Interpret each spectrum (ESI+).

add_spectrum(id=1, pepmass=267.0953, msms=[(74.0607, 100, "C3H8NO+"), (120.0810, 55, "C8H10N+"), (139.0727, 11, "C6H12NaO2+"), (166.0863, 50, "C9H12NO2+"), (180.0631, 23, "C7H11NNaO3+ (C3H5NO2 lost)"), (219.0989, 10, "C8H15N2O5+ (C2HNa lost)"), (221.1287, 9), (237.1093, 4), (239.1002, 26, "C9H16N2NaO4+ (CO lost)"), (267.0946, 22, "precursor")])
Result: Ion C10H16N2NaO5+, likely [M+Na]+ of C10H16N2O5; structure open. This ion alone may not settle the call. Eluted at 6.6 min.

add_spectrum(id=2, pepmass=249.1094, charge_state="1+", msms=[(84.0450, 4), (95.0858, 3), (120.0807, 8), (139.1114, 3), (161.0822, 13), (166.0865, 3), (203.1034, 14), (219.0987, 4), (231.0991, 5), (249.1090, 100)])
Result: Mass differences fit H2O to 231.0991, CH2O to 219.0987, CH2O2 to 203.1034. By mass alone: 161.0822 C8H9N4+, 120.0807 C8H10N+, 95.0858 C7H11+, 84.0450 C4H6NO+. No confident formula. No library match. Eluted at 6.6 min.

add_spectrum(id=3, pepmass=169.0972, msms=[(70.0658, 41, "C4H8N+ (C4H5NO2 lost)"), (98.0605, 11, "C5H8NO+ (C3H5NO lost)"), (109.0764, 16, "C6H9N2+ (C2H4O2 lost)"), (111.0444, 14, "C6H7O2+ (C2H6N2 lost)"), (113.0236, 13), (121.0763, 26, "C7H9N2+ (CH4O2 lost)"), (125.0713, 13, "C6H9N2O+ (C2H4O lost)"), (133.0764, 12, "C8H9N2+ (2 H2O lost)"), (151.0866, 100, "C8H11N2O+ (H2O lost)"), (169.0974, 96, "precursor")])
Result: [M+H]+ of C8H12N2O2; best candidate, uncertain: Cyclo(-Ala-Pro), CC1N=C(O)C2CCCN2C1=O. Eluted at 6.7 min.
Candidates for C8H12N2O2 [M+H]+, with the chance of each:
Cyclo(-Ala-Pro), CC1N=C(O)C2CCCN2C1=O, p=0.51
N-ethenyl-N-[2-[ethenyl(formyl)amino]ethyl]formamide, C=CN(C=O)CCN(C=C)C=O, p=0.03
3-[2-[[(Z)-3-oxoprop-1-enyl]amino]ethylamino]prop-2-enal, O=CC=CNCCNC=CC=O, p=0.03
other, p=0.43

add_spectrum(id=4, pepmass=290.1710, charge_state="1+", msms=[(70.0658, 100, "C4H8N+"), (74.0607, 9, "C3H8NO+"), (86.0604, 10, "C4H8NO+"), (88.0398, 13, "C3H6NO2+"), (112.0761, 69, "C6H10NO+"), (114.0553, 16, "C5H8NO2+"), (116.0709, 43, "C5H10NO2+"), (203.1029, 35, "C8H15N2O4+ (C4H9NO lost)"), (227.1029, 9, "C10H15N2O4+ (C2H9NO lost)"), (245.1134, 19, "C10H17N2O5+ (C2H7N lost)")])
Result: Tentative composition C12H24N3O5+. Eluted at 6.7 min.

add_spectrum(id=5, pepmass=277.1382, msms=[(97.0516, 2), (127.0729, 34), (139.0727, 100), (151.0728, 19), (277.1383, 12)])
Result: Tentative composition C8H13N12+. This ion alone may not settle the call. Eluted at 6.7 min.

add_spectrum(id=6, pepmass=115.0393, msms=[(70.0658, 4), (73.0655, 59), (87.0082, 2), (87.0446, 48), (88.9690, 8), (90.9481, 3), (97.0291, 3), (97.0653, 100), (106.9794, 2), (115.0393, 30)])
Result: The ion is C5H7O3+. A better scan would help confirm this. Some main peaks are unassigned, so the spectrum may be mixed. Eluted at 6.7 min.

add_spectrum(id=7, pepmass=215.1390, msms=[(70.0659, 45, "C4H8N+"), (86.0970, 28, "C5H12N+"), (100.0398, 9, "C4H6NO2+"), (116.0709, 100, "C5H10NO2+ (C5H9NO lost)"), (141.1023, 42, "C7H13N2O+ (C3H6O2 lost)"), (141.1385, 15, "C8H17N2+ (C2H2O3 lost)"), (169.1335, 70, "C9H17N2O+ (CH2O2 lost)"), (173.0922, 13, "C7H13N2O3+ (C3H6 lost)"), (197.1285, 28, "C10H17N2O2+ (H2O lost)"), (215.1389, 22, "precursor")])
Result: Ion C10H19N2O3+, likely [M+H]+ of C10H18N2O3; structure open. Eluted at 6.7 min.

add_spectrum(id=8, pepmass=124.0396, msms=[(78.0344, 1, "C5H4N+ (CH2O2 lost)"), (79.0549, 1), (80.0501, 5, "C5H6N+ (CO2 lost)"), (81.0705, 1), (82.0657, 1), (96.0449, 10, "C5H6NO+ (CO lost)"), (96.0812, 2), (107.0607, 1), (112.0397, 12), (124.0395, 100, "precursor")])
Result: Ion C6H6NO2+, likely [M+H]+ of C6H5NO2; structure open. Eluted at 6.7 min.

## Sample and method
Study organism: Streptomyces
Instrument: Q Exactive
Sample: extract: methanol
Project: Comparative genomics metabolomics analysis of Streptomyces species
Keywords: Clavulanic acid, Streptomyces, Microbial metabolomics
